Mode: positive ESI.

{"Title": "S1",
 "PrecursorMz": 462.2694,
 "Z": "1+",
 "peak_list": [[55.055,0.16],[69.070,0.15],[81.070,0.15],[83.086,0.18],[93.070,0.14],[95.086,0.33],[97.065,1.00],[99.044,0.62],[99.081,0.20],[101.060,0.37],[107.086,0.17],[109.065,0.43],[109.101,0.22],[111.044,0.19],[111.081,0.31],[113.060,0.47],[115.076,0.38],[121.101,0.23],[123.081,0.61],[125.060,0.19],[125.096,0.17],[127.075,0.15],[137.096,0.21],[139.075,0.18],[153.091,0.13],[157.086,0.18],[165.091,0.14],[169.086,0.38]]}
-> Fragments with one fitting formula: 127.075 C7H11O2+, 125.096 C8H13O+, 125.060 C7H9O2+, 121.101 C9H13+, 115.076 C6H11O2+, 113.060 C6H9O2+, 111.081 C7H11O+, 111.044 C6H7O2+, 109.101 C8H13+, 109.065 C7H9O+, 107.086 C8H11+, 101.060 C5H9O2+, 99.081 C6H11O+, 99.044 C5H7O2+, 97.065 C6H9O+, 95.086 C7H11+, 93.070 C7H9+, 83.086 C6H11+, 81.070 C6H9+, 69.070 C5H9+, 55.055 C4H7+. Tentative formulas, best first: C22H40NO9+ (score 0.43, explains 100%); C26H40NO4S+ (score 0.15, explains 100%). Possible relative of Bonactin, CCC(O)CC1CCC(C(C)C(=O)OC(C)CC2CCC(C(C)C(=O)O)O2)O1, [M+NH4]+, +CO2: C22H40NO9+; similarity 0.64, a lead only. Retention 13.8 min.

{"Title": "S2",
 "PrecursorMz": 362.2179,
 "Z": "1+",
 "peak_list": [[55.055,0.20,"C4H7+"],[57.034,0.19,"C3H5O+"],[59.049,0.17,"C3H7O+"],[69.070,0.20,"C5H9+"],[71.049,0.16,"C4H7O+"],[81.070,0.19,"C6H9+"],[85.065,0.20,"C5H9O+"],[93.070,0.16,"C7H9+"],[95.086,0.27,"C7H11+"],[97.065,1.00,"C6H9O+"],[99.044,0.82,"C5H7O2+"],[99.081,0.18,"C6H11O+"],[101.060,0.51,"C5H9O2+"],[109.065,0.45,"C7H9O+"],[109.101,0.17,"C8H13+"],[111.081,0.36,"C7H11O+"],[113.060,0.60,"C6H9O2+"],[115.076,0.27,"C6H11O2+"],[121.101,0.21,"C9H13+"],[123.081,0.57],[125.060,0.25,"C7H9O2+"],[127.076,0.17,"C7H11O2+"],[137.096,0.16,"C9H13O+"],[139.075,0.17,"C8H11O2+"],[141.091,0.19,"C8H13O2+"],[157.086,0.19,"C8H13O3+"],[169.086,0.62,"C9H13O3+"],[183.102,0.19,"C10H15O3+"]]}
-> Likely formula C17H28O7 ([M+NH4]+, ion C17H32NO7+). Retention 13.8 min.

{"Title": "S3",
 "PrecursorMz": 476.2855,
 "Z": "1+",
 "peak_list": [[59.049,0.17,"C3H7O+"],[69.070,0.19,"C5H9+"],[81.070,0.18,"C6H9+"],[89.060,0.21,"C4H9O2+"],[93.070,0.17,"C7H9+"],[95.049,0.18,"C6H7O+"],[95.086,0.30,"C7H11+"],[97.065,1.00,"C6H9O+"],[99.044,0.64,"C5H7O2+"],[99.081,0.19,"C6H11O+"],[101.060,0.41,"C5H9O2+"],[107.086,0.17,"C8H11+"],[109.065,0.36,"C7H9O+"],[109.101,0.25,"C8H13+"],[111.044,0.17,"C6H7O2+"],[111.081,0.35,"C7H11O+"],[113.060,0.48,"C6H9O2+"],[115.076,0.28,"C6H11O2+"],[121.101,0.20,"C9H13+"],[123.081,0.80],[125.060,0.17,"C7H9O2+"],[127.075,0.17,"C7H11O2+"],[137.096,0.22,"C9H13O+"],[139.075,0.22,"C8H11O2+"],[141.091,0.17,"C8H13O2+"],[153.091,0.19,"C9H13O2+"],[157.086,0.15,"C8H13O3+"],[169.086,0.37,"C9H13O3+"]]}
-> Best ion formula, uncertain: C23H42NO9+. Retention 13.8 min.

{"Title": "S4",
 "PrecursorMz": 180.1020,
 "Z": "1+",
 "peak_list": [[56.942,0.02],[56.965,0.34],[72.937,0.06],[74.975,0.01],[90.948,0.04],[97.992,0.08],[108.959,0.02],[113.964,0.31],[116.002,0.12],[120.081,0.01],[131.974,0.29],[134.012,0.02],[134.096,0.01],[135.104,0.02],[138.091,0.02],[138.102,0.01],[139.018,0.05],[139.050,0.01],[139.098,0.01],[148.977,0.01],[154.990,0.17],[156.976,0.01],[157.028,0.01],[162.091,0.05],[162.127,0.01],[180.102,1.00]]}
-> Likely formula C10H13NO2 ([M+H]+, ion C10H14NO2+). Much of the strong signal is not assigned to this ion. Retention 13.9 min.

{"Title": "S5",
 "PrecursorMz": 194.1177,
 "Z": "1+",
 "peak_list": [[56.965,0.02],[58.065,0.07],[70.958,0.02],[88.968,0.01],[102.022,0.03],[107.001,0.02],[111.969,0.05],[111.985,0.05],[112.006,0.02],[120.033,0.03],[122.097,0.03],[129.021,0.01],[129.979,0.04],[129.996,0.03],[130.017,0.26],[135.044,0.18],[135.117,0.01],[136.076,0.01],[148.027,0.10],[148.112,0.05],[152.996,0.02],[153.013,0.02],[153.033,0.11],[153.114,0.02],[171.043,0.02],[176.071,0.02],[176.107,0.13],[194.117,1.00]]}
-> Best ion formula, uncertain: C11H16NO2+. Retention 13.9 min.

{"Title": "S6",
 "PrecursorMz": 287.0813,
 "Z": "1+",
 "peak_list": [[71.049,0.03],[79.054,0.02],[81.070,0.10,"C6H9+"],[97.005,0.14,"CH6O3P+"],[99.081,0.09,"C6H11O+"],[101.060,0.03],[109.065,0.03],[111.021,0.06,"C2H8O3P+"],[121.102,0.02],[123.081,0.03],[127.076,0.02],[135.021,0.05,"C4H8O3P+"],[177.068,1.00,"C7H14O3P+ from *CC1(CC)COP(C)(=O)OC1"],[226.217,0.06],[287.081,0.31,"precursor"]]}
-> Likely CCC1(COP(C)(=O)OC)COP(C)(=O)OC1 (C9H20O6P2, [M+H]+). Class: Organooxygen compounds. Retention 13.9 min.
Candidates for C9H20O6P2 [M+H]+, with the chance of each: CCC1(COP(C)(=O)OC)COP(C)(=O)OC1 (0.76); not listed (0.24)

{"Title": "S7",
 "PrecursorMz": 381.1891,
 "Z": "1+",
 "peak_list": [[60.918,0.03],[83.086,0.03,"C6H11+"],[95.086,0.06,"C7H11+"],[97.065,0.08,"C6H9O+"],[101.060,0.03,"C5H9O2+"],[107.086,0.03,"C8H11+"],[109.102,0.05,"C8H13+"],[111.044,0.03,"C6H7O2+"],[123.041,0.05,"C5H8NaO2+"],[123.081,0.10],[137.096,0.04,"C9H13O+"],[147.081,0.04,"C10H11O+"],[153.056,0.04,"C8H9O3+"],[170.958,0.03],[177.090,0.04,"C11H13O2+"],[195.099,0.14,"C9H16NaO3+"],[209.079,0.22,"C9H14NaO4+"],[223.095,0.06,"C10H16NaO4+"],[235.131,0.04,"C12H20NaO3+"],[237.111,0.10,"C11H18NaO4+"],[237.760,0.03],[267.123,0.05,"C14H19O5+"],[293.139,0.05,"C16H21O5+"],[293.174,0.10],[321.169,0.03,"C18H25O5+"],[323.147,0.14,"C15H24NaO6+"],[323.186,0.03,"C18H27O5+"],[381.190,1.00,"precursor"]]}
-> Likely formula C18H30O7 ([M+Na]+, ion C18H30NaO7+). Retention 13.9 min.

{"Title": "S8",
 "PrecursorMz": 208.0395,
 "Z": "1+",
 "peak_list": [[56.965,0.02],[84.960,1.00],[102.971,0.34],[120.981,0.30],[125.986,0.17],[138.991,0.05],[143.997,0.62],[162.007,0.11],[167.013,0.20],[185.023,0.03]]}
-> Likely calcium adduct ion: CaC7H10N3O2+. Retention 14.0 min.

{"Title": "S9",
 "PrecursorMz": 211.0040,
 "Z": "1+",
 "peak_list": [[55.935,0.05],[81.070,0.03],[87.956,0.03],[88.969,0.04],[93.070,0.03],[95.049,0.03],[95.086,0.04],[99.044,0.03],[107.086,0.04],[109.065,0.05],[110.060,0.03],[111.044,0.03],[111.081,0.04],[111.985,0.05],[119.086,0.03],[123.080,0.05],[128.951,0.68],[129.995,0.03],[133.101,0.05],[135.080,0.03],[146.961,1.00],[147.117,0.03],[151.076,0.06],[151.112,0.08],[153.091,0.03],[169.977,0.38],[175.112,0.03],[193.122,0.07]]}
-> Likely iron adduct ion: FeC6H9N3O2+. Retention 14.0 min.

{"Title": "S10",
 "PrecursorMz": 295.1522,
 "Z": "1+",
 "peak_list": [[81.070,0.05,"C6H9+"],[85.065,0.05,"C5H9O+"],[93.070,0.05,"C7H9+"],[95.086,0.06,"C7H11+"],[97.065,0.05,"C6H9O+"],[99.045,0.09,"C5H7O2+"],[101.060,0.05,"C5H9O2+"],[107.086,0.04,"C8H11+"],[109.065,0.05,"C7H9O+"],[109.102,0.07,"C8H13+"],[111.081,0.04,"C7H11O+"],[121.101,0.06,"C9H13+"],[123.042,0.21,"C5H8NaO2+"],[123.081,0.14],[135.081,0.04,"C9H11O+"],[137.058,0.06,"C6H10NaO2+"],[137.096,0.05,"C9H13O+"],[159.117,0.04,"C12H15+"],[161.096,0.04,"C11H13O+"],[179.068,0.18,"C8H12NaO3+"],[179.106,0.06,"C11H15O2+"],[195.099,0.19,"C9H16NaO3+"],[207.100,0.07,"C10H16NaO3+"],[220.885,0.04],[235.132,0.07,"C12H20NaO3+"],[237.110,0.69,"C11H18NaO4+"],[277.145,0.06],[295.152,1.00,"precursor"]]}
-> Likely formula C14H24O5 ([M+Na]+, ion C14H24NaO5+). Retention 14.0 min.

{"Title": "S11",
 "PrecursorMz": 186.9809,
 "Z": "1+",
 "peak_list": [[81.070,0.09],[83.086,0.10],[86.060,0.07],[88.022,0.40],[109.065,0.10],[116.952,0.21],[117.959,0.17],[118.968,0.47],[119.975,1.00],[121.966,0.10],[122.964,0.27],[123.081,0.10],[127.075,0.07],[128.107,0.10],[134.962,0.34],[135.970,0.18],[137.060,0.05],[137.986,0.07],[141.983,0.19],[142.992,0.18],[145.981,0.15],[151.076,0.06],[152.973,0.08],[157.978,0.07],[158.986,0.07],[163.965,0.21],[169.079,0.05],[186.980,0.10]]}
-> Likely inorganic or metal-containing ion. Retention 14.0 min.

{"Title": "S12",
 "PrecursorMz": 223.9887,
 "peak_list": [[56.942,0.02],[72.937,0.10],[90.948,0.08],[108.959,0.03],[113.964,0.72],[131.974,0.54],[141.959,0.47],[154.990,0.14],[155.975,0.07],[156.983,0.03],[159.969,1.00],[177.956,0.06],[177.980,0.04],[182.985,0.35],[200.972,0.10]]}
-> Likely inorganic or metal-containing ion. Retention 14.0 min.

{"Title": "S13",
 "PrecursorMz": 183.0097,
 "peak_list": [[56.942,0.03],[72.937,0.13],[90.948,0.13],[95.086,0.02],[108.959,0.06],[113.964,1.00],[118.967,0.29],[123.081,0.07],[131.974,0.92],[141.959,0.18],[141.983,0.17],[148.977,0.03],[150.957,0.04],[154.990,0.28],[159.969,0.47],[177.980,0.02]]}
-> Likely inorganic or metal-containing ion. Retention 14.0 min.

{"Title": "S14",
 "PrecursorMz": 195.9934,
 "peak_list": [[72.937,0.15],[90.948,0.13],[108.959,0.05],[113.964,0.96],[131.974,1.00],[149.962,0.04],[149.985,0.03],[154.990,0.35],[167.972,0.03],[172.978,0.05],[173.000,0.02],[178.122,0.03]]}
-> Likely inorganic or metal-containing ion. Retention 14.0 min.

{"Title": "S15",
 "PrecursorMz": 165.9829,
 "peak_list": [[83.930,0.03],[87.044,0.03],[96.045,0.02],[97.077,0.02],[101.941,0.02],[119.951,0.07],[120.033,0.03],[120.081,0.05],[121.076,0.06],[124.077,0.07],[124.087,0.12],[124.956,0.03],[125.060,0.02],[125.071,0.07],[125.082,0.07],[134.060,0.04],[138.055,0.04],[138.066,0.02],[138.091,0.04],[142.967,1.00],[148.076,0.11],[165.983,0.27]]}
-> No confident match or formula. Retention 14.0 min.

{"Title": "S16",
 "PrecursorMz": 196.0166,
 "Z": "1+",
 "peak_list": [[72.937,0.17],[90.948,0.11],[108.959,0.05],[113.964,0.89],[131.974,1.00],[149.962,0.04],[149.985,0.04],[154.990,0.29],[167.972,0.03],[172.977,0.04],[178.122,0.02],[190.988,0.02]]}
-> Likely inorganic or metal-containing ion. Retention 14.1 min.

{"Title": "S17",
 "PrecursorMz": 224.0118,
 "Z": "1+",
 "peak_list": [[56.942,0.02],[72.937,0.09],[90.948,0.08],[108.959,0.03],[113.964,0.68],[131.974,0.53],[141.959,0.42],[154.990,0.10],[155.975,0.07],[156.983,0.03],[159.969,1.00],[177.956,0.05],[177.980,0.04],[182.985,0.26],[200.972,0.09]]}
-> Likely inorganic or metal-containing ion. Retention 14.1 min.

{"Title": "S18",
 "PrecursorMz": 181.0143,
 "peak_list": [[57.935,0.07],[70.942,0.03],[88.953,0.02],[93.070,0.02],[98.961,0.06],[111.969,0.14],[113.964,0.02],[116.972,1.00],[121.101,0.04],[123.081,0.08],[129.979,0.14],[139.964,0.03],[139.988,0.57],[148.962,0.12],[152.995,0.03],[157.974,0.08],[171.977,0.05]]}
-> Likely inorganic or metal-containing ion. Retention 14.1 min.

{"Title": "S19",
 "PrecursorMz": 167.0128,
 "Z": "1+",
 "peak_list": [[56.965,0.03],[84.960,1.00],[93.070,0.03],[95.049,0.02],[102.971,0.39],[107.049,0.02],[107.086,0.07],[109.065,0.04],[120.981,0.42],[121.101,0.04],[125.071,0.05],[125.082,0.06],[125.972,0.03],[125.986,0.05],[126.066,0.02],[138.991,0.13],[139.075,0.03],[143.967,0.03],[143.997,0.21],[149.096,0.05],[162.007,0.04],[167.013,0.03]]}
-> Likely inorganic or metal-containing ion. Retention 14.1 min.

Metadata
Listed for the study as a whole: environmental samples, Synechococcus
MS platform: Q Exactive
Method: positive mode, Q Exactive, MS2 DDA
Material: marine DOM extract with 5 ug/mL algae extract added
Title: DOM LCMS Interlab Ring Trial - Lab 2
